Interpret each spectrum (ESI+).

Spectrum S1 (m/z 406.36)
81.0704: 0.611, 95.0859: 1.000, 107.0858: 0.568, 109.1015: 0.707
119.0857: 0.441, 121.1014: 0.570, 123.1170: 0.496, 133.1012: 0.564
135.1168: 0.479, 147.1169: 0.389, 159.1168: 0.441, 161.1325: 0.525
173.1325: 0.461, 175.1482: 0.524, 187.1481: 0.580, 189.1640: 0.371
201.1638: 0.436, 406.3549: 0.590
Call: Low-mass fragments fit 173.1325 C13H17+, 161.1325 C12H17+, 159.1168 C12H15+, 147.1169 C11H15+, 119.0857 C9H11+, 109.1015 C8H13+, 107.0858 C8H11+, 95.0859 C7H11+, 81.0704 C6H9+. RT = 5.6 min

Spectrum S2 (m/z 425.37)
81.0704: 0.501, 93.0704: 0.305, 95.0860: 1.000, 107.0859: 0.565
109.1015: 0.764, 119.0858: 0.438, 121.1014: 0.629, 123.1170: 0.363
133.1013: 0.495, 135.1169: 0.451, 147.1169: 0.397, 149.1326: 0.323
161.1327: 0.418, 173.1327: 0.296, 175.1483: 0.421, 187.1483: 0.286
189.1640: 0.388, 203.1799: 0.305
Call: Low-mass fragments fit 173.1327 C13H17+, 161.1327 C12H17+, 149.1326 C11H17+, 147.1169 C11H15+, 119.0858 C9H11+, 109.1015 C8H13+, 107.0859 C8H11+, 95.0860 C7H11+, 93.0704 C7H9+, 81.0704 C6H9+. RT = 5.6 min

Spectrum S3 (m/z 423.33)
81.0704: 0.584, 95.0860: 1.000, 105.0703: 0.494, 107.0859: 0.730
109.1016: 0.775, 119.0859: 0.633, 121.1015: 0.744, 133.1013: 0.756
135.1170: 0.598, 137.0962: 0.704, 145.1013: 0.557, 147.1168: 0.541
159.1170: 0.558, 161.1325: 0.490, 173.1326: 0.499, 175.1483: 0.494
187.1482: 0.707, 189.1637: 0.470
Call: Low-mass fragments fit 173.1326 C13H17+, 161.1325 C12H17+, 159.1170 C12H15+, 147.1168 C11H15+, 145.1013 C11H13+, 137.0962 C9H13O+, 119.0859 C9H11+, 109.1016 C8H13+, 107.0859 C8H11+, 105.0703 C8H9+, 95.0860 C7H11+, 81.0704 C6H9+. RT = 5.7 min

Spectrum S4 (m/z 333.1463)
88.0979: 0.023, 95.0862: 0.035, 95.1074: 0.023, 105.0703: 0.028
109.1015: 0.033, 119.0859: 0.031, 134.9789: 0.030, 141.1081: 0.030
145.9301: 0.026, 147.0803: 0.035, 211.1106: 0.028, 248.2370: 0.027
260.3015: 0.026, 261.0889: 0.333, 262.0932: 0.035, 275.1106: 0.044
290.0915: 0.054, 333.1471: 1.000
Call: Low-mass fragments fit 119.0859 C9H11+, 109.1015 C8H13+, 105.0703 C8H9+, 95.0862 C7H11+. RT = 5.7 min

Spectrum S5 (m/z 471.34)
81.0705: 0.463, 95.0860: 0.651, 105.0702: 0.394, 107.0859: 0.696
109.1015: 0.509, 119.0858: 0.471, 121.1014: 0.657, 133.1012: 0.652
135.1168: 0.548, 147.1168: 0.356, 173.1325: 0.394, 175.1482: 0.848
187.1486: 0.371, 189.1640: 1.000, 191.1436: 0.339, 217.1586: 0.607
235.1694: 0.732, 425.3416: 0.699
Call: Low-mass fragments fit 173.1325 C13H17+, 147.1168 C11H15+, 119.0858 C9H11+, 109.1015 C8H13+, 107.0859 C8H11+, 105.0702 C8H9+, 95.0860 C7H11+, 81.0705 C6H9+. RT = 5.7 min

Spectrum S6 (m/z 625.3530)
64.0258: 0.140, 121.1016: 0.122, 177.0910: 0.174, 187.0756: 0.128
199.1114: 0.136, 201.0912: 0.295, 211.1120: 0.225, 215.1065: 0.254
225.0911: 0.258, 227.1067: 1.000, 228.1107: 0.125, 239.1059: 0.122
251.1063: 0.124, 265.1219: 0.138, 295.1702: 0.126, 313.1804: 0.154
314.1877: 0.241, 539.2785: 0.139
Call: Not annotated. RT = 5.7 min

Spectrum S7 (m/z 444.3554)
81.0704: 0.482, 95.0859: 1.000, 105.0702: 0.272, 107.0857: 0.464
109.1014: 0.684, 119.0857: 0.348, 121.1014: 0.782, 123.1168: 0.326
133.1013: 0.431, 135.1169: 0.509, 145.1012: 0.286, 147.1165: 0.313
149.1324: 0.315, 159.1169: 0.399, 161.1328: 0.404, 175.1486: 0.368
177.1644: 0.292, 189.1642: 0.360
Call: Ion C29H47O3+, likely [M+H]+ of C29H46O3; structure open. The selected precursor is its M+1 isotope peak. RT = 5.6 min

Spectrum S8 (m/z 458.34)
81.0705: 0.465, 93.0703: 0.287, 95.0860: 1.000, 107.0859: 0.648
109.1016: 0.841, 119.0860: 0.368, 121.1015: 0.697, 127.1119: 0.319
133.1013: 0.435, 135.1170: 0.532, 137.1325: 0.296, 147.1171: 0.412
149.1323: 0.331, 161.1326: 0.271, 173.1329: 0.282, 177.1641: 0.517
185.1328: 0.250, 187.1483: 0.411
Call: Low-mass fragments fit 173.1329 C13H17+, 161.1326 C12H17+, 149.1323 C11H17+, 147.1171 C11H15+, 137.1325 C10H17+, 127.1119 C8H15O+, 119.0860 C9H11+, 109.1016 C8H13+, 107.0859 C8H11+, 95.0860 C7H11+, 93.0703 C7H9+, 81.0705 C6H9+. RT = 5.7 min

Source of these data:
Sample origin: Euphorbiaceae
MS platform: Q-Exactive Plus
Preparation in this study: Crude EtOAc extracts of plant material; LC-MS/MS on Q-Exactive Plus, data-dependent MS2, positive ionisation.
Method: Q-Exactive Plus, ddMS2, positive mode
Material: plant crude extract
Extract: ethyl acetate
Setting: New Caledonia
Title: New Caledonian Euphorbiaceae part2
